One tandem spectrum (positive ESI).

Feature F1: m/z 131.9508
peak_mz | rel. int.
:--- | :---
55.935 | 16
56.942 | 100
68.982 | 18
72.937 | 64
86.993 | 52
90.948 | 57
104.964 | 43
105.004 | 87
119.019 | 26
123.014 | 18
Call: Reads as inorganic or metal-containing ion. Estimated probability 0.80. tR 24.3 min.

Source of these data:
Species: Mus musculus
Mass spectrometer: Orbitrap ID-X
Study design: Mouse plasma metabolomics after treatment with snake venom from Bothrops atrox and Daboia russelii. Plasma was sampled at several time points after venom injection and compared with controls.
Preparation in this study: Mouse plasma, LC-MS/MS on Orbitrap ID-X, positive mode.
Treatment: Daboia russelii venom
Time: 6 h
Material: plasma
Method: positive mode, Orbitrap ID-X
Dataset: Snake Metabolomics bothrops Daboia
